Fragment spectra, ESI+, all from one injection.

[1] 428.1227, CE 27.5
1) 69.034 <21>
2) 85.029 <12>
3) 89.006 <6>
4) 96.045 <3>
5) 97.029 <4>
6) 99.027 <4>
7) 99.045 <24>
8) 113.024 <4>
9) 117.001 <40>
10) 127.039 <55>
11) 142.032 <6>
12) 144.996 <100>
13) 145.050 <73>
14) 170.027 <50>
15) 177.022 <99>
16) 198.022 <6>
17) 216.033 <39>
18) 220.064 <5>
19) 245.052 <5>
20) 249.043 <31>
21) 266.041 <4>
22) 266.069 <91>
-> Best ion formula, uncertain: C15H26NO11S+. (p = 0.59).
Annotated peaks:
  69.034: C4H5O+
  85.029: C4H5O2+
  89.006: C3H5OS+
  97.029: C5H5O2+
  99.045: C5H7O2+
  113.024: C5H5O3+
  117.001: C4H5O2S+
  127.039: C6H7O3+
  144.996: C5H5O3S+
  145.050: C6H9O4+
  170.027: C7H8NO2S+
  177.022: C6H9O4S+
  198.022: C8H8NO3S+
  216.033: C8H10NO4S+
  220.064: C8H14NO4S+
  245.052: C6H13O10+
  249.043: C9H13O6S+
  266.069: C9H16NO6S+

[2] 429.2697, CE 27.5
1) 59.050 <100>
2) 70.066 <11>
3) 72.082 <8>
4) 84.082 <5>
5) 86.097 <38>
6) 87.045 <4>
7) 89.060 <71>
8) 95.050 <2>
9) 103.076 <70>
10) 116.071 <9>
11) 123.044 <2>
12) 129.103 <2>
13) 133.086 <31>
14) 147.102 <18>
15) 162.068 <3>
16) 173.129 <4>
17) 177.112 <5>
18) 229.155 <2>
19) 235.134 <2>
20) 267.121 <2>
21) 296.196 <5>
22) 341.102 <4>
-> By mass alone: 147.102 C7H15O3+, 133.086 C6H13O3+, 116.071 C5H10NO2+, 103.076 C5H11O2+, 89.060 C4H9O2+, 86.097 C5H12N+, 84.082 C5H10N+. Often a marker: 133.086 (polyethylene glycol unit), 89.060 (polyethylene glycol unit), 86.097 (leucine or isoleucine immonium); isomers are possible.

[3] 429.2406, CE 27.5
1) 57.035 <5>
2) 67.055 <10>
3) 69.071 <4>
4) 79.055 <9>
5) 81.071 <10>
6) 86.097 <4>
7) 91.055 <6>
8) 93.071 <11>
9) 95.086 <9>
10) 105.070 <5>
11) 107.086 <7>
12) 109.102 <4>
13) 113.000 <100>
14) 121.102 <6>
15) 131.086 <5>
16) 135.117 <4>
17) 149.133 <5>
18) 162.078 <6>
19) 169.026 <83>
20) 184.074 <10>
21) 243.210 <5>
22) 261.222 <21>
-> Formula candidates: C22H38O6P+ (score 0.65, explains 82%). If right, neutral C22H37O6P, [M+H]+. Under C22H38O6P+: assigned ions: 261.222 C18H29O+, 169.026 C4H10O5P+, 149.133 C11H17+, 135.117 C10H15+, 131.086 C10H11+, 121.102 C9H13+, 113.000 CH6O4P+, 107.086 C8H11+, 105.070 C8H9+, 95.086 C7H11+, 93.071 C7H9+, 91.055 C7H7+, 81.071 C6H9+, 79.055 C6H7+, 67.055 C5H7+, 57.035 C3H5O+.

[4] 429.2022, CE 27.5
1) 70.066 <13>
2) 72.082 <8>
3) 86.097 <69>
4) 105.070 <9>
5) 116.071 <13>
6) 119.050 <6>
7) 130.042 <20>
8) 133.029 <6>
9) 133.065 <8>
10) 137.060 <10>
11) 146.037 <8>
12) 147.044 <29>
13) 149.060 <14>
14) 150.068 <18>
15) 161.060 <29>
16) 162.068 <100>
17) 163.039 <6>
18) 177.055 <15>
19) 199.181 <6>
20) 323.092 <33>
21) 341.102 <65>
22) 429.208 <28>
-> Best ion formula, uncertain: C23H29N2O6+. (p = 0.51).
Annotated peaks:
  70.066: C4H8N+
  72.082: C4H10N+
  86.097: C5H12N+
  105.070: C8H9+
  116.071: C5H10NO2+
  119.050: C8H7O+
  130.042: C9H6O+•
  133.029: C8H5O2+
  133.065: C9H9O+
  137.060: C8H9O2+
  147.044: C9H7O2+
  149.060: C9H9O2+
  150.068: C9H10O2+•
  161.060: C10H9O2+
  162.068: C10H10O2+•
  163.039: C9H7O3+
  177.055: C10H9O3+
  199.181: C11H23N2O+
  341.102: C19H17O6+ (C4H12N2 lost)
  429.208: C23H29N2O6+ (precursor)

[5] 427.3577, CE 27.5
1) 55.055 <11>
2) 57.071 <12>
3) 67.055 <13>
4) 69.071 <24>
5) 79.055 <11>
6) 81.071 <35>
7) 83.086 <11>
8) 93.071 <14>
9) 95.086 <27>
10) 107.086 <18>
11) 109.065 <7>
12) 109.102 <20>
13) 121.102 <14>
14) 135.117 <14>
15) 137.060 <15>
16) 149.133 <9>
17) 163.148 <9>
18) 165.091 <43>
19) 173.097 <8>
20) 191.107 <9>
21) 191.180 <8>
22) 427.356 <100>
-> Best ion formula, uncertain: C29H47O2+. (p = 0.72).
Annotated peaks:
  55.055: C4H7+
  57.071: C4H9+
  67.055: C5H7+
  69.071: C5H9+
  79.055: C6H7+
  81.071: C6H9+
  83.086: C6H11+
  93.071: C7H9+
  95.086: C7H11+
  107.086: C8H11+
  109.065: C7H9O+
  109.102: C8H13+
  121.102: C9H13+
  135.117: C10H15+
  137.060: C8H9O2+
  149.133: C11H17+
  163.148: C12H19+
  165.091: C10H13O2+
  173.097: C12H13O+
  191.107: C12H15O2+
  191.180: C14H23+
  427.356: C29H47O2+ (precursor)
Possible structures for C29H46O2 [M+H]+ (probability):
  CC(C)=CCCC(C)=CCCC(C)CCCC1(C)CCc2c(C)c(O)c(C)c(C)c2O1, p=0.44
  other, p=0.56

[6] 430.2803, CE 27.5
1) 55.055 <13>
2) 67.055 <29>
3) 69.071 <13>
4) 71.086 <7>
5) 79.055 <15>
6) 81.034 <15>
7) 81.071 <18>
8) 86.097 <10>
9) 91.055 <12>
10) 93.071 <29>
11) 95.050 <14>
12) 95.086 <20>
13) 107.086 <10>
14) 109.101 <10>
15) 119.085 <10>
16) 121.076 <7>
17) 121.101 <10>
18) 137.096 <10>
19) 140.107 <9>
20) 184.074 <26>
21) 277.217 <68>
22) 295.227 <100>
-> Best ion formula, uncertain: C22H40NO7+. (p = 0.85).
Annotated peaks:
  55.055: C4H7+
  67.055: C5H7+
  69.071: C5H9+
  71.086: C5H11+
  79.055: C6H7+
  81.034: C5H5O+
  81.071: C6H9+
  86.097: C5H12N+
  91.055: C7H7+
  93.071: C7H9+
  95.050: C6H7O+
  95.086: C7H11+
  107.086: C8H11+
  109.101: C8H13+
  119.085: C9H11+
  121.101: C9H13+
  137.096: C9H13O+
  140.107: C8H14NO+
  184.074: C9H12O4+•
  277.217: C18H29O2+
  295.227: C18H31O3+

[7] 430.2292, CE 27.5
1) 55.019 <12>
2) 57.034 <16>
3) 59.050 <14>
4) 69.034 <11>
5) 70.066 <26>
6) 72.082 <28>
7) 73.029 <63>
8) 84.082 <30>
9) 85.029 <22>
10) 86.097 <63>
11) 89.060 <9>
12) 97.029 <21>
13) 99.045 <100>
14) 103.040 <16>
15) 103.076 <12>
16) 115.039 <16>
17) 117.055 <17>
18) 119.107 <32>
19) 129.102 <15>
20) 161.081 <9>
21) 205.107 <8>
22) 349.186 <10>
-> By mass alone: 129.102 C6H13N2O+, 119.107 C6H15O2+, 117.055 C5H9O3+, 115.039 C5H7O3+, 103.076 C5H11O2+, 103.040 C4H7O3+, 99.045 C5H7O2+, 97.029 C5H5O2+, 89.060 C4H9O2+, 86.097 C5H12N+, 85.029 C4H5O2+, 84.082 C5H10N+. Often a marker: 86.097 (leucine or isoleucine immonium), 84.082 (lysine or pipecolate immonium); isomers are possible.

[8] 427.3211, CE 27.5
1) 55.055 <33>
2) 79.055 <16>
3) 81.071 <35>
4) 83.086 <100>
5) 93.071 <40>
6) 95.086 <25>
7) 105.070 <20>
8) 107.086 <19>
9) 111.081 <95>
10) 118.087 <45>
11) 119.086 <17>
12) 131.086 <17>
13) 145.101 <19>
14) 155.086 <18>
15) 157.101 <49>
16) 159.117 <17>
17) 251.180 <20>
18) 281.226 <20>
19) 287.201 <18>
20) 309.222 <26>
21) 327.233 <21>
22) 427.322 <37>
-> By mass alone: 159.117 C12H15+, 157.101 C12H13+, 155.086 C12H11+, 145.101 C11H13+, 131.086 C10H11+, 119.086 C9H11+, 118.087 C5H12NO2+, 111.081 C7H11O+, 107.086 C8H11+, 105.070 C8H9+, 95.086 C7H11+, 93.071 C7H9+, 83.086 C6H11+, 81.071 C6H9+, 79.055 C6H7+.

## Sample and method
Organism listed for the study: Lycium chinense
Mass spectrometer: Q Exactive
Dataset: Reference metabolome of Lycium chinense, several tissues, redundant spectra removed
